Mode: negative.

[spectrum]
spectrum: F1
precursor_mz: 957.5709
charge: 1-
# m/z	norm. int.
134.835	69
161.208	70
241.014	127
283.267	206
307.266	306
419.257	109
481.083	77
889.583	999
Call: A weak lead: PI 38:2, C47H87O13P, [M-H+HCOONa]-. Another ion of the same compound would help confirm this. Confidence 0.55. RT = 10.8 min CE 25.

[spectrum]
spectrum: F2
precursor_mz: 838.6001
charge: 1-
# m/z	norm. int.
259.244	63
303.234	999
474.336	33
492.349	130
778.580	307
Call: Ion C47H85NO9P-, likely [M+HCOO]- of C46H84NO7P; structure open. Class: Glycerophospholipids. Confidence 0.93. RT = 11.1 min CE 25.

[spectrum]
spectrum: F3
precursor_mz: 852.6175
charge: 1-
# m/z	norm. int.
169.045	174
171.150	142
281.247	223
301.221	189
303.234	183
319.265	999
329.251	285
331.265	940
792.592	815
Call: Tentative composition C48H87NO9P-. RT = 11.2 min CE 25.

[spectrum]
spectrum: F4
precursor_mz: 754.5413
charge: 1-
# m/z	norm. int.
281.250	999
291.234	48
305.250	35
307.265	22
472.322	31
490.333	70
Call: Likely the lipid PC 34:3 (C42H78NO8P, [M-H]-). Confidence 0.81. The spectrum may be mixed. RT = 11.2 min CE 25.

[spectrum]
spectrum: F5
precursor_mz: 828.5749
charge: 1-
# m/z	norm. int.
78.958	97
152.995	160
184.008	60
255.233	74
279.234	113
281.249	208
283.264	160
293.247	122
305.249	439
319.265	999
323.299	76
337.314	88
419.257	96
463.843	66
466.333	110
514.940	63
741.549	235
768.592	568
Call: Tentative composition C45H83NO10P-. Confidence 0.53. The spectrum may be mixed. RT = 11.3 min CE 25.

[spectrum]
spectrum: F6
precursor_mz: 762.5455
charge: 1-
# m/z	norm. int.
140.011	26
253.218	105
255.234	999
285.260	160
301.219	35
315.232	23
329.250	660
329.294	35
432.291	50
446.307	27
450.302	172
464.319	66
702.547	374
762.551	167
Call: Fragment formulas: 450.302 C22H45NO6P-, 329.250 C22H33O2-, 255.234 C16H31O2-. Tentative composition C44H77NO7P-. Confidence 0.66. RT = 11.4 min CE 25.

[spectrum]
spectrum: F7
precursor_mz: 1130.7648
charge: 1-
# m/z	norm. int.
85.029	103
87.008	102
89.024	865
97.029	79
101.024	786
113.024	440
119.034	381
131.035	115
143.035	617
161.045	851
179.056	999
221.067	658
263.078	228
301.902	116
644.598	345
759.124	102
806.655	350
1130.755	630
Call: Tentative composition C60H108NO18-. Another ion of the same compound would help confirm this. Confidence 0.59. RT = 11.4 min CE 25.

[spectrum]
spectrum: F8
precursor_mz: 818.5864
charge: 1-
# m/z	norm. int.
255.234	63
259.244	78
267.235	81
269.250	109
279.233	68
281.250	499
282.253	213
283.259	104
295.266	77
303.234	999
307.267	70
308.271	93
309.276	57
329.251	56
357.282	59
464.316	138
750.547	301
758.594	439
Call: A weak lead: PS 38:1, C44H84NO10P, [M-H]-. The selected precursor is its M+2 isotope peak. Confidence 0.51. The spectrum may be mixed. RT = 11.5 min CE 25.

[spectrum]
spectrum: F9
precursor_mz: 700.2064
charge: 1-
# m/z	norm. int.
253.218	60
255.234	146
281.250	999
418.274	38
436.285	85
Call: Candidate ion formulas, none certain: C32H37F3NO11S- (score 0.98, explains 100%). If right, neutral C32H38F3NO11S, [M-H]-. Assuming C32H37F3NO11S-: assigned ions: 281.250 C18H33O2-, 255.234 C16H31O2-, 253.218 C16H29O2-. The spectrum may be mixed. RT = 11.5 min CE 25.

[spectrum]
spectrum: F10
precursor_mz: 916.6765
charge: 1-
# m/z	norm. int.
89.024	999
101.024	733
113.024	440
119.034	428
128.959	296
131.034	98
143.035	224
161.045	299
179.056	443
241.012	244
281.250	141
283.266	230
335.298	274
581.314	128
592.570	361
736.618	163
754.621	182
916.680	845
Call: Fragments: 592.570 C38H74NO3-, 179.056 C6H11O6-. The ion is C50H94NO13-. RT = 11.6 min CE 25.

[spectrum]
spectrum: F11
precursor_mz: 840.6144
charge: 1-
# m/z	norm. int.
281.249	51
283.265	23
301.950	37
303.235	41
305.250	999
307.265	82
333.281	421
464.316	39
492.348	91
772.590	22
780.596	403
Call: A weak lead: PC O-38:4, C46H86NO7P, [M+HCOO]-. Confidence 0.51. RT = 11.7 min CE 25.

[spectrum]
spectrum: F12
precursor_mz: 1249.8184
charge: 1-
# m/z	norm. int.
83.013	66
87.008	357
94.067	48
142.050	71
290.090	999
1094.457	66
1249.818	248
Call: Ion C64H117N2O21-, likely [M-H]- of C64H118N2O21; structure open. A better scan would help confirm this. Confidence 0.75. RT = 11.7 min CE 25.
Candidates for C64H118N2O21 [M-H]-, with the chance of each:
- GM3 d18:1/23:0, CCCCCCCCCCCCCC=CC(O)C(COC1OC(CO)C(OC2OC(CO)C(O)C(OC3(C(=O)O)CC(O)C(NC(C)=O)C(C(O)C(O)CO)O3)C2O)C(O)C1O)NC(=O)CCCCCCCCCCCCCCCCCCCCCC (0.38)
- GM3 d20:1/21:0, CCCCCCCCCCCCCCCC=CC(O)C(COC1OC(CO)C(OC2OC(CO)C(O)C(OC3(C(=O)O)CC(O)C(NC(C)=O)C(C(O)C(O)CO)O3)C2O)C(O)C1O)NC(=O)CCCCCCCCCCCCCCCCCCCC (0.07)
- something else (0.55)

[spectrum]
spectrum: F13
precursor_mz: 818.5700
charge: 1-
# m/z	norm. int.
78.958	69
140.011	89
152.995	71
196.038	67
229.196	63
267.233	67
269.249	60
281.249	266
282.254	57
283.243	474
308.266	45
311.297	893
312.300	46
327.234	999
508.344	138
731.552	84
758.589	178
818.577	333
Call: Fragment formulas: 508.344 C32H46NO4-, 327.234 C22H31O2-, 311.297 C20H39O2-, 281.249 C18H33O2-, 152.995 C3H6O5P-, 140.011 C2H7NO4P-. A weak lead: PE 42:6, C47H82NO8P, [M-H]-. Confidence 0.60. RT = 11.8 min CE 25.

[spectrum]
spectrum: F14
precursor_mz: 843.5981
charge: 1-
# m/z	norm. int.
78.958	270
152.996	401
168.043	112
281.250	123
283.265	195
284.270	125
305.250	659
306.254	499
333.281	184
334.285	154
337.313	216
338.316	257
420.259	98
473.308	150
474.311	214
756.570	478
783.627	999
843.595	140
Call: The ion is C46H85NO10P-. The selected precursor is its M+1 isotope peak. RT = 11.9 min CE 25.

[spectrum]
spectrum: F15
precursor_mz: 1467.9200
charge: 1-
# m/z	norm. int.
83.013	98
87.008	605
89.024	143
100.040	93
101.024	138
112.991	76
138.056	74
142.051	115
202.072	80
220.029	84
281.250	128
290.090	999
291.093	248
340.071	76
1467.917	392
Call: [M-H]- of C73H133N3O26; a weak lead is GM2 d20:1/22:0, CCCCCCCCCCCCCCCC=CC(O)C(COC1OC(CO)C(OC2OC(CO)C(OC3OC(CO)C(O)C(O)C3NC(C)=O)C(OC3(C(=O)O)CC(O)C(NC(C)=O)C(C(O)C(O)CO)O3)C2O)C(O)C1O)NC(=O)CCCCCCCCCCCCCCCCCCCCC or something close to it. Class: Sphingolipids. The selected precursor is its M+1 isotope peak. Confidence 0.51. RT = 12.0 min CE 25.

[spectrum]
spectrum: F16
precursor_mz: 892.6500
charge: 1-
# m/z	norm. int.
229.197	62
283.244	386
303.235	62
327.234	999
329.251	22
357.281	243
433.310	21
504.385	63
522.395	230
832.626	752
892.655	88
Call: Likely the lipid PC O-42:6 (C50H90NO7P, [M+HCOO]-). Confidence 0.76. RT = 12.2 min CE 25.

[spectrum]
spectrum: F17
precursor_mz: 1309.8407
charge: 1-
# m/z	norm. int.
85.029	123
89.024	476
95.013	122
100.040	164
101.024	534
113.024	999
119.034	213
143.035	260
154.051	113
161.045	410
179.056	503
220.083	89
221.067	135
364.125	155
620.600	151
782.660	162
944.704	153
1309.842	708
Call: The ion is C66H121N2O23-. RT = 12.2 min CE 25.

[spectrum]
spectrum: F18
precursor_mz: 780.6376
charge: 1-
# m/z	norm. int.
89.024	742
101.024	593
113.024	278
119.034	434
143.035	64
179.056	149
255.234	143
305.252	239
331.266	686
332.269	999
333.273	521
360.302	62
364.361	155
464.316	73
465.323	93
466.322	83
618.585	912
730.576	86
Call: The ion is C46H86NO8-. The spectrum may be mixed. RT = 12.2 min CE 25.

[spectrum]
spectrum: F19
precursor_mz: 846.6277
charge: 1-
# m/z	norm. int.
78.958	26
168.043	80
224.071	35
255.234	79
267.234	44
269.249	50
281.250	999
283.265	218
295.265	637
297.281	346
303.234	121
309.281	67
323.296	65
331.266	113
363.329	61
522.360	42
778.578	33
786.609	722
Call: Ion C46H89NO10P-, likely [M+HCOO]- of C45H88NO8P; structure open. Class: Glycerophospholipids. Confidence 0.87. RT = 12.2 min CE 25.

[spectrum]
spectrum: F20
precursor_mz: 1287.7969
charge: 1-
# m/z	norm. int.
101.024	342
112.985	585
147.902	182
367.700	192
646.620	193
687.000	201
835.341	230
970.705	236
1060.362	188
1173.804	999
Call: Tentative composition C64H114F3N2O20-. Another ion of the same compound would help confirm this. RT = 12.2 min CE 25.

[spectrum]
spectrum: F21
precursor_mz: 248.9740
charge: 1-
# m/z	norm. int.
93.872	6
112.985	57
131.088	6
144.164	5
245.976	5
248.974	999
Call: Likely inorganic or metal-containing ion. Confidence 0.65. RT = 12.3 min CE 25.

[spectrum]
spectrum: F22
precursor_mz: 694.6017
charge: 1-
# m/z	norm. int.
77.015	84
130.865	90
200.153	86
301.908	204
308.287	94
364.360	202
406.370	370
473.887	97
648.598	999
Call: Fragment formulas: 406.370 C26H48NO2-, 364.360 C24H46NO-. The ion is C42H80NO6-. RT = 12.3 min CE 25.

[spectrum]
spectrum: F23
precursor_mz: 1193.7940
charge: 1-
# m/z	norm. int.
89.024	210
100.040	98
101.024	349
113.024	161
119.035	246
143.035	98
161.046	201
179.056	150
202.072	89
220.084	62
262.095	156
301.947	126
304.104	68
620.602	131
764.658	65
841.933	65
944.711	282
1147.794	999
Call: Assigned ions: 262.095 C10H16NO7-, 161.046 C6H9O5-, 143.035 C6H7O4-, 119.035 C4H7O4-, 113.024 C5H5O3-, 100.040 C4H6NO2-. The ion is C61H113N2O20-. RT = 12.3 min CE 25.

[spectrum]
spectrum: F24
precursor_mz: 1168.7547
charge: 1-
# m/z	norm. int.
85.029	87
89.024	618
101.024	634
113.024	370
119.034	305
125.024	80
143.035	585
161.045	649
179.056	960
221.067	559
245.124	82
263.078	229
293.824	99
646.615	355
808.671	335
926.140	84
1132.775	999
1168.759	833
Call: Ion C60H111ClNO18-, likely [M+Cl]- of C60H111NO18; structure open. Confidence 0.74. RT = 12.4 min CE 25.

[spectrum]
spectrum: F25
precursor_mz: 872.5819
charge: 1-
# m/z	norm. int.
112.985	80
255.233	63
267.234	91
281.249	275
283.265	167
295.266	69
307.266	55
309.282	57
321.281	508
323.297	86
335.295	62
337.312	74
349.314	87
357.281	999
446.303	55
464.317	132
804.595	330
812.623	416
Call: A weak lead: PE O-42:6, C47H84NO7P, [M-H+HCOONa]-. Another ion of the same compound would help confirm this. Confidence 0.52. The spectrum may be mixed. RT = 12.4 min CE 25.

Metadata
Source: Homo sapiens
Instrument: ABI Sciex 6600 TripleTOF
Preparation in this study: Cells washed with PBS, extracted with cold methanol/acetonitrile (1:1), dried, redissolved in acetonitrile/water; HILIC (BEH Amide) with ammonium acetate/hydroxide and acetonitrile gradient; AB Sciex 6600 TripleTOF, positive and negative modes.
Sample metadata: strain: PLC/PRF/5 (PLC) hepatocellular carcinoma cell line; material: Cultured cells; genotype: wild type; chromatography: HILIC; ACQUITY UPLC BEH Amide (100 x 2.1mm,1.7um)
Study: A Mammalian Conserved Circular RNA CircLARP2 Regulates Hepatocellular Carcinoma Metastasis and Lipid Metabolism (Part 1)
